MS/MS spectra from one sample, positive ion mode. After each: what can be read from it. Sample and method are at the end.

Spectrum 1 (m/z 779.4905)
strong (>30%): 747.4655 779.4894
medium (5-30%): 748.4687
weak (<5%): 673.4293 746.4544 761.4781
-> Tentative composition C41H72NaO12+. RT 475 s.
Annotated peaks: m/z 747.4655 C40H68NaO11+ (loss of CH4O); m/z 779.4894 C41H72NaO12+ (precursor)

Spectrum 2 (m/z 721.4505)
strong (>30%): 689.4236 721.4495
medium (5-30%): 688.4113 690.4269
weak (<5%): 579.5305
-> Tentative composition C38H66NaO11+. RT 475 s.
Annotated peaks: m/z 689.4236 C37H62NaO10+ (loss of CH4O); m/z 721.4495 C38H66NaO11+ (precursor)

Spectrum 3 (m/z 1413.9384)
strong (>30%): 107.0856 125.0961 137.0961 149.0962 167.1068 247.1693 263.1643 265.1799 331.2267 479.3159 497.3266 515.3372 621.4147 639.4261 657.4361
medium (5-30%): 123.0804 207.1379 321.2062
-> Fragments with one fitting formula: 149.0962 C10H13O+, 137.0961 C9H13O+, 125.0961 C8H13O+, 123.0804 C8H11O+, 107.0856 C8H11+. RT 490 s.

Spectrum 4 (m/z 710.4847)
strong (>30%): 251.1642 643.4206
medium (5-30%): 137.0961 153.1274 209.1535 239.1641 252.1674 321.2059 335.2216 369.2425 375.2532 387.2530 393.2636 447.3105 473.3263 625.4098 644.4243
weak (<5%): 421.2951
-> [M+NH4]+ of C39H64O10; a weak lead is COC1CC(CC2CCC(C)C(C(C)C(=O)O)O2)OC2(OC(C)(C3CCC(C)(C4OC(C5OC(=O)C(C)CC5C)CC4C)O3)CC2C)C1C or something close to it. RT 478 s.
Ranked candidates for C39H64O10 [M+NH4]+: 0.19 COC1CC(CC2CCC(C)C(C(C)C(=O)O)O2)OC2(OC(C)(C3CCC(C)(C4OC(C5OC(=O)C(C)CC5C)CC4C)O3)CC2C)C1C; 0.81 something else
Annotated peaks: m/z 137.0961 C9H13O+; m/z 153.1274 C10H17O+; m/z 209.1535 C13H21O2+; m/z 239.1641 C14H23O3+; m/z 251.1642 C15H23O3+; m/z 321.2059 C19H29O4+; m/z 335.2216 C20H31O4+; m/z 369.2425 C24H33O3+; m/z 375.2532 C23H35O4+; m/z 387.2530 C24H35O4+; m/z 393.2636 C23H37O5+; m/z 421.2951 C25H41O5+; m/z 447.3105 C27H43O5+; m/z 473.3263 C29H45O5+; m/z 625.4098 C38H57O7+ (loss of CH11NO3); m/z 643.4206 C38H59O8+ (loss of CH9NO2)

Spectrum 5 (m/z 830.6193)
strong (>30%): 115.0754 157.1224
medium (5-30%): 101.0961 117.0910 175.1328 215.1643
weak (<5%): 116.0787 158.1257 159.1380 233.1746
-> Tentative composition C42H88NO14+. RT 482 s.
Ranked candidates for C42H84O14 [M+NH4]+: 0.06 C=CCOC(C)COC(C)COC(C)COC(C)COC(C)COC(C)COC(C)COC(C)COC(C)COC(C)COC(C)COC(C)COC(C)CO (in silico); 0.06 C=CCOCC(C)OCC(C)OCC(C)OCC(C)OCC(C)OCC(C)OCC(C)OCC(C)OCC(C)OCC(C)OCC(C)OCC(C)OCC(C)O (in silico); 0.88 something else
Annotated peaks: m/z 101.0961 C6H13O+; m/z 115.0754 C6H11O2+; m/z 117.0910 C6H13O2+; m/z 157.1224 C9H17O2+; m/z 175.1328 C9H19O3+; m/z 215.1643 C12H23O3+

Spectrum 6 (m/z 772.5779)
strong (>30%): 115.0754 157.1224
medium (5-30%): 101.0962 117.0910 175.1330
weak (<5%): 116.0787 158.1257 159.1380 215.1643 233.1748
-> Tentative composition C39H82NO13+. RT 474 s.
Ranked candidates for C39H78O13 [M+NH4]+: 0.09 C=CCOCC(C)OCC(C)OCC(C)OCC(C)OCC(C)OCC(C)OCC(C)OCC(C)OCC(C)OCC(C)OCC(C)OCC(C)O (in silico); 0.04 C=CCOC(C)COC(C)COC(C)COC(C)COC(C)COC(C)COC(C)COC(C)COC(C)COC(C)COC(C)COC(C)CO (in silico); 0.87 something else
Annotated peaks: m/z 101.0962 C6H13O+; m/z 115.0754 C6H11O2+; m/z 117.0910 C6H13O2+; m/z 157.1224 C9H17O2+; m/z 175.1330 C9H19O3+; m/z 215.1643 C12H23O3+

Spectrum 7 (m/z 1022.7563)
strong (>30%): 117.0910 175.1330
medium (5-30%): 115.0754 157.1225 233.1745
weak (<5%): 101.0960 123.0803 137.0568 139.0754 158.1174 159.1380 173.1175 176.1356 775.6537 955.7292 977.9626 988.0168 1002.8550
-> Tentatively CC(O)COC(C)COC(C)COC(C)COC(C)COC(C)COC(C)COC(C)COC(C)COC(C)COC(C)COC(C)COC(C)COC(C)COC(C)COC(C)COC(C)CO (C51H104O18, [M+NH4]+). RT 475 s.
Ranked candidates for C51H104O18 [M+NH4]+: 0.58 CC(O)COC(C)COC(C)COC(C)COC(C)COC(C)COC(C)COC(C)COC(C)COC(C)COC(C)COC(C)COC(C)COC(C)COC(C)COC(C)COC(C)CO; 0.42 something else
Annotated peaks: m/z 101.0960 C6H13O+; m/z 115.0754 C6H11O2+; m/z 117.0910 C6H13O2+; m/z 157.1225 C9H17O2+; m/z 158.1174 C8H16NO2+; m/z 175.1330 C9H19O3+; m/z 233.1745 C12H25O4+

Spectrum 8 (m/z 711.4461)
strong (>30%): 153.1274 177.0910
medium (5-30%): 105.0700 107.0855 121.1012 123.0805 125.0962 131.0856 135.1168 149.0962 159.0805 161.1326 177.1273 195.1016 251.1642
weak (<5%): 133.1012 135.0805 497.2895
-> [M+H-H2O]+ of C42H64O10; a weak lead is CCC(C=CC(=O)C(C)C(O)C(C)C1OC(=O)C=CC=CC(C)C(C(C)C(O)C(C)C(=O)C=CC(CC)C(C)O)OC(=O)C=CC=CC1C)C(C)O or something close to it. RT 472 s.
Ranked candidates for C42H64O10 [M+H-H2O]+: 0.13 CCC(C=CC(=O)C(C)C(O)C(C)C1OC(=O)C=CC=CC(C)C(C(C)C(O)C(C)C(=O)C=CC(CC)C(C)O)OC(=O)C=CC=CC1C)C(C)O; 0.87 something else
Annotated peaks: m/z 105.0700 C8H9+; m/z 107.0855 C8H11+; m/z 121.1012 C9H13+; m/z 123.0805 C8H11O+; m/z 125.0962 C8H13O+; m/z 131.0856 C10H11+; m/z 133.1012 C10H13+; m/z 135.0805 C9H11O+; m/z 135.1168 C10H15+; m/z 149.0962 C10H13O+; m/z 153.1274 C10H17O+; m/z 159.0805 C11H11O+; m/z 161.1326 C12H17+; m/z 177.0910 C11H13O2+; m/z 177.1273 C12H17O+; m/z 195.1016 C11H15O3+; m/z 251.1642 C15H23O3+; m/z 497.2895 C30H41O6+

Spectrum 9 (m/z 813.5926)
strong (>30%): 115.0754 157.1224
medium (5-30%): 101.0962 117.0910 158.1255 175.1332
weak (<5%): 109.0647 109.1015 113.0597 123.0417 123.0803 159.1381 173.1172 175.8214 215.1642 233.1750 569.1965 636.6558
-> Fragments with one fitting formula: 157.1224 C9H17O2+, 117.0910 C6H13O2+, 115.0754 C6H11O2+, 101.0962 C6H13O+. RT 484 s.

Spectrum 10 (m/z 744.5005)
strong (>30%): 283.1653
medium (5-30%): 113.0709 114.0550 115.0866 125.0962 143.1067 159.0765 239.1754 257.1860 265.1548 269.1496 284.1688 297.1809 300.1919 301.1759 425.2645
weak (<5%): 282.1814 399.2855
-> Fragments with one fitting formula: 159.0765 C6H11N2O3+, 143.1067 C8H15O2+, 125.0962 C8H13O+, 115.0866 C5H11N2O+, 114.0550 C5H8NO2+, 113.0709 C5H9N2O+. RT 473 s.

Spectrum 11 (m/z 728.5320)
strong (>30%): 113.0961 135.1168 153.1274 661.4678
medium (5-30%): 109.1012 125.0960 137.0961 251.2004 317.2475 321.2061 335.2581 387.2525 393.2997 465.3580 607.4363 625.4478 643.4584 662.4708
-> Fragments with one fitting formula: 153.1274 C10H17O+, 137.0961 C9H13O+, 135.1168 C10H15+, 125.0960 C8H13O+, 113.0961 C7H13O+, 109.1012 C8H13+. Tentative formulas, best first: C40H74NO10+ (91% of fragment height). RT 485 s.

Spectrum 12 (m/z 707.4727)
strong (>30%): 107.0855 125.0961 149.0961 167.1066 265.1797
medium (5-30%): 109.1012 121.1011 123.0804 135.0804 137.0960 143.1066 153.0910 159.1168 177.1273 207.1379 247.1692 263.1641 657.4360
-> Ion formula C40H67O10+; adduct and structure open. RT 487 s.
Ranked candidates: 0.20 Nigericin, COC1CC(CC2CCC(C)C(C(C)C(=O)O)O2)OC2(OC(C)(C3CCC(C)(C4OC(C5OC(O)(CO)C(C)CC5C)CC4C)O3)CC2C)C1C as [M+H-H2O]+; 0.08 COC1CC(CC2CCC(C)C(C(C)C(=O)O)O2)OC2(OC(C)(C3CCC(C)(C4OC(C5OC(C=O)C(C)CC5C)CC4C)O3)CC2C)C1C as [M+H]+; 0.06 Abierixin, COC1CC(CC(O)CCC(C)C=C(C)C(=O)O)OC2(OC(C)(C3CCC(C)(C4OC(C5OC(O)(CO)C(C)CC5C)CC4C)O3)CC2C)C1C as [M+H-H2O]+; 0.66 something else
Annotated peaks: m/z 107.0855 C8H11+; m/z 109.1012 C8H13+; m/z 121.1011 C9H13+; m/z 123.0804 C8H11O+; m/z 125.0961 C8H13O+; m/z 135.0804 C9H11O+; m/z 137.0960 C9H13O+; m/z 143.1066 C8H15O2+; m/z 149.0961 C10H13O+; m/z 153.0910 C9H13O2+; m/z 159.1168 C12H15+; m/z 167.1066 C10H15O2+; m/z 177.1273 C12H17O+; m/z 207.1379 C13H19O2+; m/z 247.1692 C16H23O2+; m/z 263.1641 C16H23O3+; m/z 265.1797 C16H25O3+; m/z 657.4360 C39H61O8+ (loss of CH6O2)

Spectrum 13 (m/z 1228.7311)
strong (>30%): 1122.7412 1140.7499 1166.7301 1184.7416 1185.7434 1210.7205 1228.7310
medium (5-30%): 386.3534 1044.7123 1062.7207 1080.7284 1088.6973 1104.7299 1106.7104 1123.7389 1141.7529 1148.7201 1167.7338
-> [M+H]+ of C62H105N3O21; a weak lead is Niphimycin E, CNC(=N)NCCCC=CCCCC(C)CC(C)C1OC(=O)C(C)C(O)C=CC(C)C(O)CC(O)C(C)C(O)CCC(C)C(OC(=O)CC(=O)O)CC2(O)OC(CC(OC(=O)CC(=O)O)CC(O)CC(O)C(C)C(O)C=CC=CC1C)CC(O)C2O or something close to it. RT 487 s.
Ranked candidates for C62H105N3O21 [M+H]+: 0.16 19-O-malonylniphimycin, CNC(=N)NCCCC=CCCCC(C)CC(C)C1OC(=O)C(C)C(O)C=CC(C)C(O)CC(O)C(C)C(O)CCC(C)C(O)CC2(O)OC(CC(OC(=O)CC(=O)O)CC(O)CC(O)C(C)C(O)C=CC=CC1C)CC(OC(=O)CC(=O)O)C2O; 0.09 Niphimycin D, CN=C(N)NCCCC=CCCCC(C)CC(C)C1OC(=O)C(C)C(O)C=CC(C)C(O)CC(O)C(C)C(O)CCC(C)C(O)CC2(O)OC(CC(O)CC(OC(=O)CC(=O)O)CC(O)C(C)C(O)C=CC=CC1C)CC(OC(=O)CC(=O)O)C2O; 0.04 Niphimycin E, CNC(=N)NCCCC=CCCCC(C)CC(C)C1OC(=O)C(C)C(O)C=CC(C)C(O)CC(O)C(C)C(O)CCC(C)C(OC(=O)CC(=O)O)CC2(O)OC(CC(OC(=O)CC(=O)O)CC(O)CC(O)C(C)C(O)C=CC=CC1C)CC(O)C2O; 0.03 CNC(=N)NCCCC=CCCCC(C)CC(C)C1OC(=O)C(C)C(O)C=CC(C)C(O)CC(O)C(C)C(O)CCC(C)C(O)CC2(O)OC(CC(OC(=O)CC(=O)O)CC(O)CC(O)C(C)C(O)C=CC=CC1C)CC(O)C2OC(=O)CC(=O)O; 0.68 something else
Annotated peaks: m/z 386.3534 C25H44N3+; m/z 1062.7207 C58H100N3O14+; m/z 1080.7284 C58H102N3O15+; m/z 1104.7299 C60H102N3O15+; m/z 1106.7104 C59H100N3O16+; m/z 1122.7412 C60H104N3O16+; m/z 1123.7389 C61H105NO17+•; m/z 1140.7499 C60H106N3O17+ (loss of C2O4); m/z 1148.7201 C61H102N3O17+ (loss of CH4O4); m/z 1166.7301 C61H104N3O18+ (loss of CH2O3); m/z 1184.7416 C61H106N3O19+ (loss of CO2); m/z 1210.7205 C62H104N3O20+ (loss of H2O); m/z 1228.7310 C62H106N3O21+ (precursor)

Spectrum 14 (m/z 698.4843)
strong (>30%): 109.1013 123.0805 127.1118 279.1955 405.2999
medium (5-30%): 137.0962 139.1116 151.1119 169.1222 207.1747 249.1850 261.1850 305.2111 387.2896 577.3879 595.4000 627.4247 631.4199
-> Tentative formulas, best first: C38H68NO10+ (97% of fragment height). Under C38H68NO10+: fragment formulas: 631.4199 C37H59O8+, 627.4247 C38H59O7+, 595.4000 C37H55O6+, 405.2999 C25H41O4+, 387.2896 C25H39O3+, 305.2111 C19H29O3+, 279.1955 C17H27O3+, 261.1850 C17H25O2+, 249.1850 C16H25O2+, 207.1747 C14H23O+, 169.1222 C10H17O2+, 151.1119 C10H15O+, 139.1116 C9H15O+, 137.0962 C9H13O+, 127.1118 C8H15O+, 123.0805 C8H11O+, 109.1013 C8H13+. RT 472 s.

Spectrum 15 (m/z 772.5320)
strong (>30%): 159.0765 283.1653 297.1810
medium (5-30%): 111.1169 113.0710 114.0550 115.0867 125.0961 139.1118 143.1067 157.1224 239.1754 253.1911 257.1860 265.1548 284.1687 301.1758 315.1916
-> Fragments with one fitting formula: 159.0765 C6H11N2O3+, 157.1224 C9H17O2+, 143.1067 C8H15O2+, 139.1118 C9H15O+, 125.0961 C8H13O+, 115.0867 C5H11N2O+, 114.0550 C5H8NO2+, 113.0710 C5H9N2O+, 111.1169 C8H15+. RT 489 s.

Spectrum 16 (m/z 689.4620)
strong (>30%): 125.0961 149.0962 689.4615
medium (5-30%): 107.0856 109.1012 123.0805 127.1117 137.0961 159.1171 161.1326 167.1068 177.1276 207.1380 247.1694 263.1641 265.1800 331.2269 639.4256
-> Tentative composition C40H65O9+. RT 486 s.
Ranked candidates: 0.20 Nigericin, COC1CC(CC2CCC(C)C(C(C)C(=O)O)O2)OC2(OC(C)(C3CCC(C)(C4OC(C5OC(O)(CO)C(C)CC5C)CC4C)O3)CC2C)C1C as [M+H-2H2O]+; 0.07 COC1CC(CC2CCC(C)C(C(C)C(=O)O)O2)OC2(OC(C)(C3CCC(C)(C4OC(C5OC(C=O)C(C)CC5C)CC4C)O3)CC2C)C1C as [M+H-H2O]+; 0.06 Abierixin, COC1CC(CC(O)CCC(C)C=C(C)C(=O)O)OC2(OC(C)(C3CCC(C)(C4OC(C5OC(O)(CO)C(C)CC5C)CC4C)O3)CC2C)C1C as [M+H-2H2O]+; 0.67 something else
Annotated peaks: m/z 107.0856 C8H11+; m/z 109.1012 C8H13+; m/z 123.0805 C8H11O+; m/z 125.0961 C8H13O+; m/z 127.1117 C8H15O+; m/z 137.0961 C9H13O+; m/z 149.0962 C10H13O+; m/z 159.1171 C12H15+; m/z 161.1326 C12H17+; m/z 167.1068 C10H15O2+; m/z 177.1276 C12H17O+; m/z 207.1380 C13H19O2+; m/z 247.1694 C16H23O2+; m/z 263.1641 C16H23O3+; m/z 265.1800 C16H25O3+; m/z 331.2269 C21H31O3+; m/z 639.4256 C39H59O7+ (loss of CH6O2); m/z 689.4615 C40H65O9+ (precursor)

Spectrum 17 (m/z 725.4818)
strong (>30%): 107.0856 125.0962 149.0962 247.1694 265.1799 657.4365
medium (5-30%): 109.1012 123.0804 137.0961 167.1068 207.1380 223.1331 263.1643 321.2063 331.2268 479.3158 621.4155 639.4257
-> [M+H]+ of C40H68O11; a weak lead is Nigericin, COC1CC(CC2CCC(C)C(C(C)C(=O)O)O2)OC2(OC(C)(C3CCC(C)(C4OC(C5OC(O)(CO)C(C)CC5C)CC4C)O3)CC2C)C1C or something close to it. RT 491 s.
Ranked candidates for C40H68O11 [M+H]+: 0.19 Nigericin, COC1CC(CC2CCC(C)C(C(C)C(=O)O)O2)OC2(OC(C)(C3CCC(C)(C4OC(C5OC(O)(CO)C(C)CC5C)CC4C)O3)CC2C)C1C; 0.13 Abierixin, COC1CC(CC(O)CCC(C)C=C(C)C(=O)O)OC2(OC(C)(C3CCC(C)(C4OC(C5OC(O)(CO)C(C)CC5C)CC4C)O3)CC2C)C1C; 0.04 CC1CC(C)C(O)(CO)OC1C1CC(C)C(C2(C)CCC(C3(C)CC(C)C4(OC(CC5CCC(C)C(C(C)C(=O)O)O5)CC(CO)C4C)O3)O2)O1; 0.64 something else
Annotated peaks: m/z 107.0856 C8H11+; m/z 109.1012 C8H13+; m/z 123.0804 C8H11O+; m/z 125.0962 C8H13O+; m/z 137.0961 C9H13O+; m/z 149.0962 C10H13O+; m/z 167.1068 C10H15O2+; m/z 207.1380 C13H19O2+; m/z 223.1331 C13H19O3+; m/z 247.1694 C16H23O2+; m/z 263.1643 C16H23O3+; m/z 265.1799 C16H25O3+; m/z 321.2063 C19H29O4+; m/z 331.2268 C21H31O3+; m/z 621.4155 C39H57O6+; m/z 639.4257 C39H59O7+ (loss of CH10O4); m/z 657.4365 C39H61O8+ (loss of CH8O3)

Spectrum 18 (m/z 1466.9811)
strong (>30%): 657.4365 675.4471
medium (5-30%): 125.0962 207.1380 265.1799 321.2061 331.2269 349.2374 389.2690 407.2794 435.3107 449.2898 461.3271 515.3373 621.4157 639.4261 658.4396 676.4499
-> Ion formula C80H140NO22+; adduct and structure open. Another ion of the same compound would help confirm this. Much of the strong signal is not assigned to this ion. RT 491 s.

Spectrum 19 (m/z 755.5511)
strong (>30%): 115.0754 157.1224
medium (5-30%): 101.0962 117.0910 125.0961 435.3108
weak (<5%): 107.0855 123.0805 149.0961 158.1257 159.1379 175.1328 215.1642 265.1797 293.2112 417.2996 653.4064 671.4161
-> Tentative composition C39H79O13+. RT 474 s.
Ranked candidates: 0.07 C=CCOC(C)COC(C)COC(C)COC(C)COC(C)COC(C)COC(C)COC(C)COC(C)COC(C)COC(C)COC(C)CO as [M+H]+ (in silico); 0.06 C=CCOCC(C)OCC(C)OCC(C)OCC(C)OCC(C)OCC(C)OCC(C)OCC(C)OCC(C)OCC(C)OCC(C)OCC(C)O as [M+H]+ (in silico); 0.04 CC(O)COC(C)COC(C)COC(C)COC(C)COC(C)COC(C)COC(C)COC(C)COC(C)COC(C)COC(C)COC(C)CO as [M+H-H2O]+; 0.83 something else
Annotated peaks: m/z 101.0962 C6H13O+; m/z 115.0754 C6H11O2+; m/z 117.0910 C6H13O2+; m/z 123.0805 C8H11O+; m/z 125.0961 C8H13O+; m/z 157.1224 C9H17O2+

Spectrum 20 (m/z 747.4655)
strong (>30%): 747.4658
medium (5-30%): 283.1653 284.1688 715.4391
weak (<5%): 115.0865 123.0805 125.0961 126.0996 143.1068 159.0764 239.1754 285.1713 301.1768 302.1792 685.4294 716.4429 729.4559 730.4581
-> Ion formula C40H68NaO11+; adduct and structure open. This scan alone may not settle the call. RT 471 s.

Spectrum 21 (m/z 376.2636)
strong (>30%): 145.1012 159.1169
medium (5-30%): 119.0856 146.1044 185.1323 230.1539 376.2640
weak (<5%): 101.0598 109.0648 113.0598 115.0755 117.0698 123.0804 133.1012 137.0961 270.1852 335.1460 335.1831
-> Likely formula C26H33NO ([M+H]+, ion C26H34NO+). This scan alone may not settle the call. RT 480 s.
Ranked candidates for C26H33NO [M+H]+: 0.11 CCCCCC=CCC=CCCCc1c(C)c(O)cc2c1[nH]c1ccccc12 (in silico); 0.89 something else
Annotated peaks: m/z 119.0856 C9H11+; m/z 145.1012 C11H13+; m/z 159.1169 C12H15+; m/z 185.1323 C14H17+; m/z 230.1539 C15H20NO+; m/z 376.2640 C26H34NO+ (precursor)

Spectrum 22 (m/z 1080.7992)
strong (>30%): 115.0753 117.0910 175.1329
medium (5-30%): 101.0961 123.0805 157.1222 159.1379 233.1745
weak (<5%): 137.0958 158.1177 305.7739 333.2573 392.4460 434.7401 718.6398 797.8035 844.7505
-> Tentatively CC(O)COC(C)COC(C)COC(C)COC(C)COC(C)COC(C)COC(C)COC(C)COC(C)COC(C)COC(C)COC(C)COC(C)COC(C)COC(C)COC(C)COC(C)CO (C54H110O19, [M+NH4]+). Class: Organooxygen compounds. RT 486 s.
Ranked candidates for C54H110O19 [M+NH4]+: 0.61 CC(O)COC(C)COC(C)COC(C)COC(C)COC(C)COC(C)COC(C)COC(C)COC(C)COC(C)COC(C)COC(C)COC(C)COC(C)COC(C)COC(C)COC(C)CO; 0.39 something else
Annotated peaks: m/z 101.0961 C6H13O+; m/z 115.0753 C6H11O2+; m/z 117.0910 C6H13O2+; m/z 123.0805 C8H11O+; m/z 157.1222 C9H17O2+; m/z 159.1379 C9H19O2+; m/z 175.1329 C9H19O3+; m/z 233.1745 C12H25O4+

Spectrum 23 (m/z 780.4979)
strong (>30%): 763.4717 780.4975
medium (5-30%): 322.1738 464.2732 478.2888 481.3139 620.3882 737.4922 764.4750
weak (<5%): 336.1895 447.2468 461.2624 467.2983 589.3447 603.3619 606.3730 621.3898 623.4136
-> Losses from the precursor: NH3 to 763.4717, HNCO to 737.4922. RT 481 s.

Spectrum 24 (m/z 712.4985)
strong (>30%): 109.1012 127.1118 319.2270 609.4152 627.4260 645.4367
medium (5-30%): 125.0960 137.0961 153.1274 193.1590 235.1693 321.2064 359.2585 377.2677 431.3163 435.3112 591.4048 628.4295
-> [M+NH4]+ of C39H66O10; a weak lead is COC1CC(CC2CCC(C)C(C(C)C(=O)O)O2)OC2(OC(C)(C3CCC(C)(C4OC(C5OC(O)C(C)CC5C)CC4C)O3)CC2C)C1C or something close to it. RT 492 s.
Annotated peaks: m/z 109.1012 C8H13+; m/z 125.0960 C8H13O+; m/z 127.1118 C8H15O+; m/z 137.0961 C9H13O+; m/z 153.1274 C10H17O+; m/z 193.1590 C13H21O+; m/z 235.1693 C15H23O2+; m/z 319.2270 C20H31O3+; m/z 321.2064 C19H29O4+; m/z 359.2585 C23H35O3+; m/z 377.2677 C23H37O4+; m/z 431.3163 C27H43O4+; m/z 435.3112 C26H43O5+; m/z 609.4152 C38H57O6+; m/z 627.4260 C38H59O7+ (loss of CH11NO3); m/z 645.4367 C38H61O8+ (loss of CH9NO2)

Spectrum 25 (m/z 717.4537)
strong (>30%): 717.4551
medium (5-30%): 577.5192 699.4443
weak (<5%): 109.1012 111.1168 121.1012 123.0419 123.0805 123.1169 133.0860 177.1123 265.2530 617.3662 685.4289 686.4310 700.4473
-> Ion formula C39H66NaO10+; adduct and structure open. Another ion of the same compound would help confirm this. RT 492 s.

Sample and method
Sample origin: Streptomyces sp.
Mass spectrometer: Q Exactive
Study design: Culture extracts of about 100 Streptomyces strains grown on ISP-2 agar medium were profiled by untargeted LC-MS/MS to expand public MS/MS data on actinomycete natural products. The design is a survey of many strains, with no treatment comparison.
Sample: time: 14 days; material: culture extract; method: C18 reversed phase, positive mode DDA, Q Exactive; extract: methanol; medium: ISP-2 agar
Project: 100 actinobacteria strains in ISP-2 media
